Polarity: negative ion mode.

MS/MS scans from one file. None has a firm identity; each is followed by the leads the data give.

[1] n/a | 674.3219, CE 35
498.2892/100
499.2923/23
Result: Tentative composition C32H52NO12S-. (p = 0.79).
Chance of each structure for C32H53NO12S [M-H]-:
  CC(CCC(=O)NCCS(=O)(=O)O)C1CCC2C3CCC4CC(OC5OC(C(=O)O)C(O)C(O)C5O)CCC4(C)C3CC(O)C12C: 0.18
  CC(CCC(=O)NCCS(=O)(=O)O)C1CCC2C3C(O)CC4CC(OC5OC(C(=O)O)C(O)C(O)C5O)CCC4(C)C3CCC12C (in silico): 0.03
  none of these: 0.79
Peaks:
  498.2892 = C26H44NO6S-

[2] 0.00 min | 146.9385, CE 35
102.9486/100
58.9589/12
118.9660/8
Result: Likely inorganic or metal-containing ion. (p = 0.80)

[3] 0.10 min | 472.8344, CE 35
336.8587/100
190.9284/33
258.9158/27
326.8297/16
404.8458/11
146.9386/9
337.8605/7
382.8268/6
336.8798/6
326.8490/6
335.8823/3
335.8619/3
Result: Likely inorganic or metal-containing ion. (p = 0.80)

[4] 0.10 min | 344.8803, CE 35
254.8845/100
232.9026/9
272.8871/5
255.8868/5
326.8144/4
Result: Likely inorganic or metal-containing ion. (p = 0.80)

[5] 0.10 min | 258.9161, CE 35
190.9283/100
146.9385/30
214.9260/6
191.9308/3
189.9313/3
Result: Likely inorganic or metal-containing ion. (p = 0.80)

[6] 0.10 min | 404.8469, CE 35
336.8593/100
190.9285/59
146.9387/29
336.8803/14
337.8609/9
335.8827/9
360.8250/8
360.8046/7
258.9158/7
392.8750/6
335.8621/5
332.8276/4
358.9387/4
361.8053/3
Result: Likely inorganic or metal-containing ion. (p = 0.80)

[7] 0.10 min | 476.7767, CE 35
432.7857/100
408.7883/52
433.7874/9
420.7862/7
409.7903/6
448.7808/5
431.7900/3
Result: Likely inorganic or metal-containing ion. (p = 0.80)

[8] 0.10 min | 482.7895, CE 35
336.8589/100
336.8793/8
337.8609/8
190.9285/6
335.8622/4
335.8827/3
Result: Likely inorganic or metal-containing ion. (p = 0.80)

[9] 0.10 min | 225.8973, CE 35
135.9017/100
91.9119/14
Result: Likely inorganic or metal-containing ion. (p = 0.65)

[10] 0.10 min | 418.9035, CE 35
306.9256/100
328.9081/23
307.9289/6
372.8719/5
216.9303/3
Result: Likely inorganic or metal-containing ion. (p = 0.80)

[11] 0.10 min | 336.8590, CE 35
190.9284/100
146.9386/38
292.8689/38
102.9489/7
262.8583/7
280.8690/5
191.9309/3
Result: Likely inorganic or metal-containing ion. (p = 0.80)

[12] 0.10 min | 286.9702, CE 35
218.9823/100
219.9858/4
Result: Likely inorganic or metal-containing ion. (p = 0.80)

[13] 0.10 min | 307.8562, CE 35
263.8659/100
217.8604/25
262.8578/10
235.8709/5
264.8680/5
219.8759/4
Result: Likely inorganic or metal-containing ion. (p = 0.80)

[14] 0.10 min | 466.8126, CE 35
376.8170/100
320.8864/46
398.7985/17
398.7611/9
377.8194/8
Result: Likely inorganic or metal-containing ion. (p = 0.80)

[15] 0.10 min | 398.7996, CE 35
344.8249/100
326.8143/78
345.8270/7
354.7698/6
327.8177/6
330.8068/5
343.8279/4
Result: Likely inorganic or metal-containing ion. (p = 0.80)

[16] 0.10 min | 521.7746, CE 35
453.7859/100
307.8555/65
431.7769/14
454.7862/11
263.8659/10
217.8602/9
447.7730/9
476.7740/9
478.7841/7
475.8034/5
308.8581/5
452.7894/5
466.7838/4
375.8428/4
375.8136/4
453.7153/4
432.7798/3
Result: Likely inorganic or metal-containing ion. (p = 0.80)

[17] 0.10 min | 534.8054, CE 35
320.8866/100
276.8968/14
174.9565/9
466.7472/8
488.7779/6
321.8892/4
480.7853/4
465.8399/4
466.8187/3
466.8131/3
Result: Likely inorganic or metal-containing ion. (p = 0.80)

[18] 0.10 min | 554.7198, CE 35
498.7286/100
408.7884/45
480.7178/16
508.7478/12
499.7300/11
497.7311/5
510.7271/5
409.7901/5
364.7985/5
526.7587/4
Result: Likely inorganic or metal-containing ion. (p = 0.80)

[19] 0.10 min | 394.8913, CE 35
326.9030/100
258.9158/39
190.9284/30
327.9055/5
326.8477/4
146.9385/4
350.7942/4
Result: Likely inorganic or metal-containing ion. (p = 0.80)
